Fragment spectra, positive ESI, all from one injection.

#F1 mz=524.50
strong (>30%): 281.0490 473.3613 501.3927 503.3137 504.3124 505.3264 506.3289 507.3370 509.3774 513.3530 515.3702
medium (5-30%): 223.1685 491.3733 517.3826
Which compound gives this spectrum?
Likely siloxane background ion. This scan alone may not settle the call. Eluted at 20.9 min.

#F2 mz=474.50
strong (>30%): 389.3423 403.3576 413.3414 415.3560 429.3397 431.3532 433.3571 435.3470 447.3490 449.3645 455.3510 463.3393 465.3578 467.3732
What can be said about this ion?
Likely siloxane background ion. This scan alone may not settle the call. Eluted at 20.9 min.

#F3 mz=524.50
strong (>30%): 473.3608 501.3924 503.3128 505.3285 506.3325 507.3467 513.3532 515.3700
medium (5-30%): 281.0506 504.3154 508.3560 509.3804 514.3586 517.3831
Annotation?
Likely siloxane background ion. This scan alone may not settle the call. Eluted at 20.8 min.

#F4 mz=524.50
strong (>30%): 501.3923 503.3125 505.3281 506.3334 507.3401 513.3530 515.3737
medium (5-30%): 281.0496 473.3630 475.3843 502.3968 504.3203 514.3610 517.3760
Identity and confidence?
Likely siloxane background ion. This scan alone may not settle the call. Eluted at 20.8 min.

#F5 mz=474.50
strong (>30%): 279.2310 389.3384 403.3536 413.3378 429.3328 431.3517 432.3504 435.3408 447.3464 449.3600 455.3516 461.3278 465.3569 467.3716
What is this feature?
Likely siloxane background ion. This scan alone may not settle the call. Eluted at 20.9 min.

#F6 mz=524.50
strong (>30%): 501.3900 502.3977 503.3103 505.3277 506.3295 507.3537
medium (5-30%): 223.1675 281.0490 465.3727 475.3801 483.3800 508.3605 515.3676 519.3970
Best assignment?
Likely siloxane background ion. This scan alone may not settle the call. Eluted at 20.6 min.

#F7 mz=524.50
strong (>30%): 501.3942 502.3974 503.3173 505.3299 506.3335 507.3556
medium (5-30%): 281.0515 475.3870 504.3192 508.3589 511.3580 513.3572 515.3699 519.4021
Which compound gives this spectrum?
Likely siloxane background ion. This scan alone may not settle the call. Eluted at 20.7 min.

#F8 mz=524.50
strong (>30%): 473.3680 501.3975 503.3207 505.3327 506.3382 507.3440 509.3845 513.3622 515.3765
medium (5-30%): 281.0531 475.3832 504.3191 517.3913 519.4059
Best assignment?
Likely siloxane background ion. This scan alone may not settle the call. Eluted at 20.9 min.

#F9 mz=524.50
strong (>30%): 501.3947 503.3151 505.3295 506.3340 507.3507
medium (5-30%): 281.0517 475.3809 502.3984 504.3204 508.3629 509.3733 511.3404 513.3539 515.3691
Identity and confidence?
Likely siloxane background ion. This scan alone may not settle the call. Eluted at 20.7 min.

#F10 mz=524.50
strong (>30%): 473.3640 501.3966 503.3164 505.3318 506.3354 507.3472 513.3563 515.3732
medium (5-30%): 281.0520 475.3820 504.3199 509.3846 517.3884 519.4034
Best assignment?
Likely siloxane background ion. This scan alone may not settle the call. Eluted at 20.9 min.

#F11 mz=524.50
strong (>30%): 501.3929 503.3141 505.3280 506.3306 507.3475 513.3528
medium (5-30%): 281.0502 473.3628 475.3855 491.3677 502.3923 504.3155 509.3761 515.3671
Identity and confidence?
Likely siloxane background ion. This scan alone may not settle the call. Eluted at 20.8 min.

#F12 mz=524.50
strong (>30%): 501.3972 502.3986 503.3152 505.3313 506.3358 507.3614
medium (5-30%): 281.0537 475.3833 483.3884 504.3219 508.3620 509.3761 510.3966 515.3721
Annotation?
Likely siloxane background ion. This scan alone may not settle the call. Eluted at 20.7 min.

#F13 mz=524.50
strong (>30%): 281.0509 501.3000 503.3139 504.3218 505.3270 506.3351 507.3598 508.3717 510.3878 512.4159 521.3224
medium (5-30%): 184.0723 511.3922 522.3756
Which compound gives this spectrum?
Likely siloxane background ion. This scan alone may not settle the call. Eluted at 20.3 min.

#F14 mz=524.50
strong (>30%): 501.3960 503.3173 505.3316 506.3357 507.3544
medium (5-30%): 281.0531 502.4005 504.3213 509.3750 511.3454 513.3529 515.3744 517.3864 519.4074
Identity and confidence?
Likely siloxane background ion. This scan alone may not settle the call. Eluted at 20.8 min.

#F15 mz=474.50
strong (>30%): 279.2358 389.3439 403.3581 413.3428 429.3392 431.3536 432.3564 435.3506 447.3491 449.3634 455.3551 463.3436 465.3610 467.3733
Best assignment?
Likely siloxane background ion. This scan alone may not settle the call. Eluted at 20.9 min.

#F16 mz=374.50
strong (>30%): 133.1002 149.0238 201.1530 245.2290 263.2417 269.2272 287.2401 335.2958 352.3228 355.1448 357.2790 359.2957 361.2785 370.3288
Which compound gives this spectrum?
Likely siloxane background ion. This scan alone may not settle the call. Eluted at 20.9 min.

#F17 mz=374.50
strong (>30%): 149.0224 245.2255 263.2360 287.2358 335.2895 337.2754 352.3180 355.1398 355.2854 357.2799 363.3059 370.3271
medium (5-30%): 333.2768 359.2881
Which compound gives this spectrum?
Likely siloxane background ion. This scan alone may not settle the call. Eluted at 20.9 min.

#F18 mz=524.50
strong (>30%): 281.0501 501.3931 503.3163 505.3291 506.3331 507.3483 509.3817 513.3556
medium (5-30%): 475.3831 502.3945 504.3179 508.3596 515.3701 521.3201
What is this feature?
Likely siloxane background ion. This scan alone may not settle the call. Eluted at 20.8 min.

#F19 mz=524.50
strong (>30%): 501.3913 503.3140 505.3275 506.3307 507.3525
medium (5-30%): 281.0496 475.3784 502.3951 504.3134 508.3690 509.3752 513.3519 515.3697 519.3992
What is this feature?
Likely siloxane background ion. This scan alone may not settle the call. Eluted at 20.7 min.

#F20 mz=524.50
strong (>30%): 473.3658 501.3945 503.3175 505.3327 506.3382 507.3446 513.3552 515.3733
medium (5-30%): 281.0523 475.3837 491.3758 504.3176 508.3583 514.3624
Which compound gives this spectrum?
Likely siloxane background ion. This scan alone may not settle the call. Eluted at 20.8 min.

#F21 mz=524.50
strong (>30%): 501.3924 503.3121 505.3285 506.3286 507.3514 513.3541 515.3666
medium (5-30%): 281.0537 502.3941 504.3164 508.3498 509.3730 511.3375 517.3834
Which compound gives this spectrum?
Likely siloxane background ion. This scan alone may not settle the call. Eluted at 20.8 min.

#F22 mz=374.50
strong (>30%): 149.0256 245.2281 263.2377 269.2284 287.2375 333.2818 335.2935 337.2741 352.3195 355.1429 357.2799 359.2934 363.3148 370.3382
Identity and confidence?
Likely siloxane background ion. This scan alone may not settle the call. Eluted at 20.9 min.

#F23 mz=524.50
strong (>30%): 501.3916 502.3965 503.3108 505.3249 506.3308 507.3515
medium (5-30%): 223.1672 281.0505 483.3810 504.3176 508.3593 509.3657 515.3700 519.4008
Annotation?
Likely siloxane background ion. This scan alone may not settle the call. Eluted at 20.7 min.

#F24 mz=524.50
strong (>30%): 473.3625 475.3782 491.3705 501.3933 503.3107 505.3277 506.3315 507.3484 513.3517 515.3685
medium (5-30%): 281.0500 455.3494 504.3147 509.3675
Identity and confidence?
Likely siloxane background ion. This scan alone may not settle the call. Eluted at 20.8 min.

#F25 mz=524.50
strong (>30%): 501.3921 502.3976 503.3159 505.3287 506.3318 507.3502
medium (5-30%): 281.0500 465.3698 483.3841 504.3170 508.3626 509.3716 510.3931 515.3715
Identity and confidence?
Likely siloxane background ion. This scan alone may not settle the call. Eluted at 20.7 min.

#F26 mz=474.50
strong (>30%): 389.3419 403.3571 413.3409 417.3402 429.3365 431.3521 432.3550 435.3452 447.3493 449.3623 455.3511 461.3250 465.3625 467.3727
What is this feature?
Likely siloxane background ion. This scan alone may not settle the call. Eluted at 20.9 min.

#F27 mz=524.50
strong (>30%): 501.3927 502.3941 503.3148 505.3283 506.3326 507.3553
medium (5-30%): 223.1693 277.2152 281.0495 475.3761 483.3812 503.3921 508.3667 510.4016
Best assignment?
Likely siloxane background ion. This scan alone may not settle the call. Eluted at 20.7 min.

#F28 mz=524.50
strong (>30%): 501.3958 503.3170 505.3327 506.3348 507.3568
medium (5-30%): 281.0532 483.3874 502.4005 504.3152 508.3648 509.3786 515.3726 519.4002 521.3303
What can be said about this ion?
Likely siloxane background ion. This scan alone may not settle the call. Eluted at 20.7 min.

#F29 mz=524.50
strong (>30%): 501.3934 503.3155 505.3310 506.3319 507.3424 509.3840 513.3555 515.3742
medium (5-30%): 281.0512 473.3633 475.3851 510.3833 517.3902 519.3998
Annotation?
Likely siloxane background ion. This scan alone may not settle the call. Eluted at 20.9 min.

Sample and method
Organism: Homo sapiens
Mass spectrometer: TripleTOF 5600+
Sample: clinical group: NASH with hepatocellular carcinoma; material: serum; method: SWATH positive mode
Project: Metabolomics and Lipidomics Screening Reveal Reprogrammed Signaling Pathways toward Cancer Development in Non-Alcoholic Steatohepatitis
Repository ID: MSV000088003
